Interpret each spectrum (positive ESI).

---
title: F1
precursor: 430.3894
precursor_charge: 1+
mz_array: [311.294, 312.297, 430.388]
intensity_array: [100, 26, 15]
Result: Tentatively bis(2-hydroxyethyl)-methyl-(2-octadecanoyloxyethyl)azanium, CCCCCCCCCCCCCCCCCC(=O)OCC[N+](C)(CCO)CCO or a related isomer (C25H52NO4, [M]+). (p = 0.62). Retention 576 s.
Candidates, with the chance of each: 0.62 bis(2-hydroxyethyl)-methyl-(2-octadecanoyloxyethyl)azanium, CCCCCCCCCCCCCCCCCC(=O)OCC[N+](C)(CCO)CCO as [M]+; 0.04 2-(2-prop-2-enoxyethoxy)ethyl octadecanoate, C=CCOCCOCCOC(=O)CCCCCCCCCCCCCCCCC as [M+NH4]+; 0.03 2-[2-[2-(methylamino)ethoxy]ethoxy]ethyl octadecanoate, CCCCCCCCCCCCCCCCCC(=O)OCCOCCOCCNC as [M+H]+; 0.31 none of these

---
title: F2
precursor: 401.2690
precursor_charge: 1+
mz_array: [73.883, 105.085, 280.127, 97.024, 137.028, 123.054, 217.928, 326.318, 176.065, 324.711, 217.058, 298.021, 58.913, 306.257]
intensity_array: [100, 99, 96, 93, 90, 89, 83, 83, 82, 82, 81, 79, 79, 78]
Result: Ion formula C25H37O4+; adduct and structure open. A better scan would help confirm this. Retention 550 s.

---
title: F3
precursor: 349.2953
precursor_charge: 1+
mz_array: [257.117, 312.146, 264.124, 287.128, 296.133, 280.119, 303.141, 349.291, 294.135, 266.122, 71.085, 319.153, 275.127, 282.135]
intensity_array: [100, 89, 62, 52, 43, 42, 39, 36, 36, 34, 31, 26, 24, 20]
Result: Tentative composition C19H41O5+. A better scan would help confirm this. Some main peaks are unassigned, so the spectrum may be mixed. Retention 586 s.

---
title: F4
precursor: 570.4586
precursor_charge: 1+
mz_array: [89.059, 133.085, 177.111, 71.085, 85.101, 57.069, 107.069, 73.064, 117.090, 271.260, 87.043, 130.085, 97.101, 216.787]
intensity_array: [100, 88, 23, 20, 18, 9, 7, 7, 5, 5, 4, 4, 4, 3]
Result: Assigned ions: 177.111 C8H17O4+, 133.085 C6H13O3+, 89.059 C4H9O2+. Tentatively CCCCCCCCCCCCCOCCOCCOCCOCCOCCOCCOCCOCCO or a related isomer (C29H60O9, [M+NH4]+). Class: Organooxygen compounds. (p = 0.52). Retention 624 s.
Candidates for C29H60O9 [M+NH4]+, with the chance of each: 0.23 CCCCCCCCCCCCCOCCOCCOCCOCCOCCOCCOCCOCCO; 0.10 CC(C)CCCCCCCCCCOCCOCCOCCOCCOCCOCCOCCOCCO; 0.67 none of these

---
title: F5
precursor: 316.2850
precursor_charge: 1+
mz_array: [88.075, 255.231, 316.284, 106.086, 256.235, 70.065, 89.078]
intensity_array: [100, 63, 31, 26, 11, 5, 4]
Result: Likely formula C18H37NO3 ([M+H]+, ion C18H38NO3+). (p = 0.97). Retention 536 s.
Candidates for C18H37NO3 [M+H]+, with the chance of each: 0.30 N,N-bis(2-hydroxyethyl)tetradecanamide, CCCCCCCCCCCCCC(=O)N(CCO)CCO; 0.70 none of these

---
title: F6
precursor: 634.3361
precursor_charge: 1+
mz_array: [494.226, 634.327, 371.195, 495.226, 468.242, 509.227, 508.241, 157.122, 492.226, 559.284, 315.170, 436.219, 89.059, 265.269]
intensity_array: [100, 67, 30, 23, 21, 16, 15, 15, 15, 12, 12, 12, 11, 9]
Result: Small ions: 157.122 C9H17O2+, 89.059 C4H9O2+. Retention 452 s.

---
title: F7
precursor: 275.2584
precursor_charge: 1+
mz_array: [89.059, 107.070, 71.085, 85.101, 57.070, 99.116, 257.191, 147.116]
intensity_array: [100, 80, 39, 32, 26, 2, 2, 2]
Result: Likely 2-(2-dodecoxyethoxy)ethanol, CCCCCCCCCCCCOCCOCCO or a close isomer (C16H34O3, [M+H]+). Class: Organooxygen compounds. (p = 0.77). Retention 611 s.
Candidates for C16H34O3 [M+H]+, with the chance of each: 0.77 2-(2-dodecoxyethoxy)ethanol, CCCCCCCCCCCCOCCOCCO; 0.23 none of these

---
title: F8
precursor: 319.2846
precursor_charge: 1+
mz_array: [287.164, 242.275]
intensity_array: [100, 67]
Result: Ion formula C18H39O4+; adduct and structure open. A better scan would help confirm this. Retention 538 s.

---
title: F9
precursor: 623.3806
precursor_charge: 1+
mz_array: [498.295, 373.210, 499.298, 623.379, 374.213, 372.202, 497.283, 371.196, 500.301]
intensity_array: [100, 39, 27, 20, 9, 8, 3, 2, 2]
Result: Peaks explained: 498.295 C28H40N3O5+, 373.210 C21H29N2O4+. Tentative composition C35H51N4O6+. (p = 0.57). Retention 469 s.

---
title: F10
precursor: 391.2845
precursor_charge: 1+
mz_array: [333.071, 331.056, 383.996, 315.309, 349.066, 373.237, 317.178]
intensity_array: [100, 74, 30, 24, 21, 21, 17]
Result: Ion formula C24H39O4+; adduct and structure open. A better scan would help confirm this. Retention 506 s.

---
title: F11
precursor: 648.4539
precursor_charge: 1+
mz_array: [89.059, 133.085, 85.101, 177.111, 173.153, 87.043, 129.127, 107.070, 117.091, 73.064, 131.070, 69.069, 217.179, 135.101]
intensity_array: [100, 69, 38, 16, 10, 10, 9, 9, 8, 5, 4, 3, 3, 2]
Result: Peaks explained: 177.111 C8H17O4+, 173.153 C10H21O2+, 133.085 C6H13O3+, 89.059 C4H9O2+, 87.043 C4H7O2+, 85.101 C6H13+. Tentatively CCCCCCOCCOCCOCCOCCOCCOCCOCCOCCOCCOCCOCCOCCO (C30H62O13, [M+NH4]+). Class: Organooxygen compounds. (p = 0.53). Retention 454 s.
Candidates for C30H62O13 [M+NH4]+, with the chance of each: 0.53 CCCCCCOCCOCCOCCOCCOCCOCCOCCOCCOCCOCCOCCOCCO; 0.03 CCC(C)CCOCCOCCOCCOCCOCCOCCOCCOCCOCCOCCOCCOCCO (in silico); 0.44 none of these

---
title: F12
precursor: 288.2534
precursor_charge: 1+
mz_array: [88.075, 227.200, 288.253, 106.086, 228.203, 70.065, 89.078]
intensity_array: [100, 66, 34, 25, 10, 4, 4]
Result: Tentatively Lauryl diethanolamide, CCCCCCCCCCCC(=O)N(CCO)CCO or a related isomer (C16H33NO3, [M+H]+). (p = 0.61). Retention 508 s.
Candidates for C16H33NO3 [M+H]+, with the chance of each: 0.61 Lauryl diethanolamide, CCCCCCCCCCCC(=O)N(CCO)CCO; 0.06 2-(2-hydroxyethylamino)ethyl dodecanoate, CCCCCCCCCCCC(=O)OCCNCCO; 0.33 none of these

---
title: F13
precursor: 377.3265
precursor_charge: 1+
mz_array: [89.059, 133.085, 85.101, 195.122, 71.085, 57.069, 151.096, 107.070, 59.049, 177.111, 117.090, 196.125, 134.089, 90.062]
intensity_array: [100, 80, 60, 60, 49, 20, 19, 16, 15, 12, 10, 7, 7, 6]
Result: Fragment formulas: 195.122 C8H19O5+, 85.101 C6H13+, 71.085 C5H11+. Tentatively 2-[2-[2-(2-tridecoxyethoxy)ethoxy]ethoxy]ethanol, CCCCCCCCCCCCCOCCOCCOCCOCCO or a related isomer (C21H44O5, [M+H]+). (p = 0.57). Retention 625 s.
Candidates for C21H44O5 [M+H]+, with the chance of each: 0.57 2-[2-[2-(2-tridecoxyethoxy)ethoxy]ethoxy]ethanol, CCCCCCCCCCCCCOCCOCCOCCOCCO; 0.43 none of these

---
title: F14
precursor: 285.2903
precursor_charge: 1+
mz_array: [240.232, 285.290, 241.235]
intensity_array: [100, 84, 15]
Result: Losses from the precursor: C2H7N to 240.232. Likely formula C17H36N2O ([M+H]+, ion C17H37N2O+). (p = 0.79). Retention 499 s.
Candidates for C17H36N2O [M+H]+, with the chance of each: 0.40 N-[3-(Dimethylamino)propyl]dodecanamide, CCCCCCCCCCCC(=O)NCCCN(C)C; 0.06 N-[2-(dimethylamino)ethyl]tridecanamide, CCCCCCCCCCCCC(=O)NCCN(C)C; 0.05 N-[3-(ethylamino)propyl]dodecanamide, CCCCCCCCCCCC(=O)NCCCNCC; 0.49 none of these

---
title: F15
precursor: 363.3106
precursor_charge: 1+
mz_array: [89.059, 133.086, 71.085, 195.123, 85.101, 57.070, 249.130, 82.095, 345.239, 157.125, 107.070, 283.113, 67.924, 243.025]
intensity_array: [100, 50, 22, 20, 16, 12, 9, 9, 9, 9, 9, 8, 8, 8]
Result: Tentatively 3,6,9,12-Tetraoxatetracosan-1-ol, CCCCCCCCCCCCOCCOCCOCCOCCO or a related isomer (C20H42O5, [M+H]+). A better scan would help confirm this. (p = 0.58). Retention 557 s.
Candidates for C20H42O5 [M+H]+, with the chance of each: 0.58 3,6,9,12-Tetraoxatetracosan-1-ol, CCCCCCCCCCCCOCCOCCOCCOCCO; 0.04 2-[2-[2-[2-(3-methylundecoxy)ethoxy]ethoxy]ethoxy]ethanol, CCCCCCCCC(C)CCOCCOCCOCCOCCO; 0.38 none of these

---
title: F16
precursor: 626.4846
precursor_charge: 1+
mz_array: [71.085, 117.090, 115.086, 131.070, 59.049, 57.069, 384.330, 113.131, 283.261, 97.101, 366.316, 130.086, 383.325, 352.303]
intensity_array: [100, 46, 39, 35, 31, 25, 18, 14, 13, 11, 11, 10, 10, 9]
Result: Likely formula C32H64O10 ([M+NH4]+, ion C32H68NO10+). (p = 0.86). Retention 659 s.

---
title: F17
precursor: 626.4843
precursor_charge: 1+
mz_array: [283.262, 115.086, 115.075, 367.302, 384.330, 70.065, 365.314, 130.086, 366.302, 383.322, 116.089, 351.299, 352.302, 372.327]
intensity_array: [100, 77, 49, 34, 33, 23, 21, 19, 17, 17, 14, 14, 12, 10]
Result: Tentative composition C32H68NO10+. Retention 649 s.

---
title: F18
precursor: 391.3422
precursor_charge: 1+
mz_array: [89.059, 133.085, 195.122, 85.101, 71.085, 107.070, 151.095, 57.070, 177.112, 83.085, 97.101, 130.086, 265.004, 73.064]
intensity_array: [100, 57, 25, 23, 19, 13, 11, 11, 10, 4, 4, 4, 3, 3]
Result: Tentatively 2-[2-[2-(2-tetradecoxyethoxy)ethoxy]ethoxy]ethanol, CCCCCCCCCCCCCCOCCOCCOCCOCCO or a related isomer (C22H46O5, [M+H]+). Class: Organooxygen compounds. (p = 0.64). Retention 642 s.
Candidates for C22H46O5 [M+H]+, with the chance of each: 0.64 2-[2-[2-(2-tetradecoxyethoxy)ethoxy]ethoxy]ethanol, CCCCCCCCCCCCCCOCCOCCOCCOCCO; 0.36 none of these

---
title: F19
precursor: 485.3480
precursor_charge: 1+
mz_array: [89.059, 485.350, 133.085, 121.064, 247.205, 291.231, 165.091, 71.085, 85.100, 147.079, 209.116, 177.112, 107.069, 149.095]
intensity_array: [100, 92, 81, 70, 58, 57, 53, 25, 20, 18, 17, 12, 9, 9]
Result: Candidate ion formulas, none certain: C27H49O7+ (90% of fragment height). The first would be C27H48O7 as [M+H]+. Under C27H49O7+: main product ions: 291.231 C19H31O2+, 247.205 C17H27O+, 121.064 C8H9O+. Retention 594 s.

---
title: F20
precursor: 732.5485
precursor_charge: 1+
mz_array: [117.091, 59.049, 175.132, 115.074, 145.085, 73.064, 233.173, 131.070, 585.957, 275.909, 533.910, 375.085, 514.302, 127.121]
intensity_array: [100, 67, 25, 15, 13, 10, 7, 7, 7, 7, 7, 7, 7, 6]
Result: Main product ions: 175.132 C9H19O3+, 117.091 C6H13O2+, 115.074 C6H11O2+, 59.049 C3H7O+. [M+NH4]+ of C36H74O13, probably PPG (12), CC(O)COC(C)COC(C)COC(C)COC(C)COC(C)COC(C)COC(C)COC(C)COC(C)COC(C)COC(C)CO. (p = 0.88). Retention 541 s.
Candidates for C36H74O13 [M+NH4]+, with the chance of each: 0.88 PPG (12), CC(O)COC(C)COC(C)COC(C)COC(C)COC(C)COC(C)COC(C)COC(C)COC(C)COC(C)COC(C)CO; 0.12 none of these

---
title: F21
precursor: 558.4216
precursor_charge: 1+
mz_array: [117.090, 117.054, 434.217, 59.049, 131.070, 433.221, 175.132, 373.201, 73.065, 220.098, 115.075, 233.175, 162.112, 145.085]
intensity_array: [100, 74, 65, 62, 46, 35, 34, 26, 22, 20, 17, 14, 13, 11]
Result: Fragments: 131.070 C6H11O3+, 117.090 C6H13O2+, 117.054 C5H9O3+, 59.049 C3H7O+. [M+NH4]+ of C27H56O10, probably PPG (9), CC(O)COC(C)COC(C)COC(C)COC(C)COC(C)COC(C)COC(C)COC(C)CO. (p = 0.74). Retention 469 s.
Candidates for C27H56O10 [M+NH4]+, with the chance of each: 0.74 PPG (9), CC(O)COC(C)COC(C)COC(C)COC(C)COC(C)COC(C)COC(C)COC(C)CO; 0.26 none of these

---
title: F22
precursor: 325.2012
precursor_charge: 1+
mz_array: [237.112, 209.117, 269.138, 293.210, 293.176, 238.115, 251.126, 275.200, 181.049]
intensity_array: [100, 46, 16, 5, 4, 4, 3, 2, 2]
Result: Losses from the precursor: C4H8 to 269.138. Likely formula C18H28O5 ([M+H]+, ion C18H29O5+). (p = 0.82). Retention 545 s.

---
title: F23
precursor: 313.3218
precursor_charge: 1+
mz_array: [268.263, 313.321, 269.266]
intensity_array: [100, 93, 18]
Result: Losses from the precursor: C2H7N to 268.263. Likely N-[3-(dimethylamino)propyl]tetradecanamide, CCCCCCCCCCCCCC(=O)NCCCN(C)C or a close isomer (C19H40N2O, [M+H]+). (p = 0.81). Retention 531 s.
Candidates for C19H40N2O [M+H]+, with the chance of each: 0.81 N-[3-(dimethylamino)propyl]tetradecanamide, CCCCCCCCCCCCCC(=O)NCCCN(C)C; 0.19 none of these

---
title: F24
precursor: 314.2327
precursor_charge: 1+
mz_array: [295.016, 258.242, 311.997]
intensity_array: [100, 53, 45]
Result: Tentative composition C17H32NO4+. Retention 462 s.

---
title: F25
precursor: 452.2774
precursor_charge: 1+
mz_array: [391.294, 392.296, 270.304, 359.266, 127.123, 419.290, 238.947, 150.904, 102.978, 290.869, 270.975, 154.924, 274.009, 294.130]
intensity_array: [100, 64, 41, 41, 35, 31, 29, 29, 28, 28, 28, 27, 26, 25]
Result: Ion formula C21H43NO7P+; adduct and structure open. A better scan would help confirm this. Retention 534 s.

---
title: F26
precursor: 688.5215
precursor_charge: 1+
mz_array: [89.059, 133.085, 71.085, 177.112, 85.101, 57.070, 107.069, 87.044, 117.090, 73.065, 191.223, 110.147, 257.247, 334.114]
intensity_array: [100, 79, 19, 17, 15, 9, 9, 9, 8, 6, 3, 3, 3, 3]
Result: Tentatively CCCCCCCCCCCCOCCOCCOCCOCCOCCOCCOCCOCCOCCOCCOCCO or a related isomer (C34H70O12, [M+NH4]+). (p = 0.56). Retention 603 s.
Candidates for C34H70O12 [M+NH4]+, with the chance of each: 0.56 CCCCCCCCCCCCOCCOCCOCCOCCOCCOCCOCCOCCOCCOCCOCCO; 0.44 none of these

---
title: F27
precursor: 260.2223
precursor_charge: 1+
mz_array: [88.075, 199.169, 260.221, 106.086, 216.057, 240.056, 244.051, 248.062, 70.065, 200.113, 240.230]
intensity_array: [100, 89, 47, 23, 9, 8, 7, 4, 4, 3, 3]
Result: Likely formula C14H29NO3 ([M+H]+, ion C14H30NO3+). A better scan would help confirm this. (p = 0.92). Retention 473 s.
Candidates for C14H29NO3 [M+H]+, with the chance of each: 0.28 N,N-bis(2-hydroxyethyl)decanamide, CCCCCCCCCC(=O)N(CCO)CCO; 0.10 2-(2-hydroxyethylamino)ethyl decanoate, CCCCCCCCCC(=O)OCCNCCO; 0.62 none of these

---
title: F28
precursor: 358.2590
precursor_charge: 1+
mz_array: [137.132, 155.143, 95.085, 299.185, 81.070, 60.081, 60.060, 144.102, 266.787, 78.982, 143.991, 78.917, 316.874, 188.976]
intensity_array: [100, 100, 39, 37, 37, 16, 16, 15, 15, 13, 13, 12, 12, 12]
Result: Small ions: 155.143 C10H19O+, 137.132 C10H17+, 95.085 C7H11+. Candidate ion formulas, none certain: C19H36NO5+ (56% of fragment height). The first would be C19H35NO5 as [M+H]+. Retention 467 s.

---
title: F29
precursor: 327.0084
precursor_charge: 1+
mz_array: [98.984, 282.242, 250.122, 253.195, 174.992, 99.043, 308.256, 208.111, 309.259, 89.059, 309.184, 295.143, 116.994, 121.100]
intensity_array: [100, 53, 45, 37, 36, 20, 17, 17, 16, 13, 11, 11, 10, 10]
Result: Likely formula C9H18Cl3O4P ([M+H]+, ion C9H19Cl3O4P+). Retention 488 s.

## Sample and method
Source given for the study: environmental samples
Mass spectrometer: LTQ Orbitrap Elite
Study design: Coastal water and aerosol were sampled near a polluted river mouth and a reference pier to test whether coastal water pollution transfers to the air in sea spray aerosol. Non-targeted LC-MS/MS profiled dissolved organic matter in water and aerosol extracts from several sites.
Material: seawater or river water
Extract: PPL solid-phase extraction
Latitude and longitude as deposited: 32.55 N, 117.08 W
Site: Tijuana River
Setting: river water (Tijuana River)
Method: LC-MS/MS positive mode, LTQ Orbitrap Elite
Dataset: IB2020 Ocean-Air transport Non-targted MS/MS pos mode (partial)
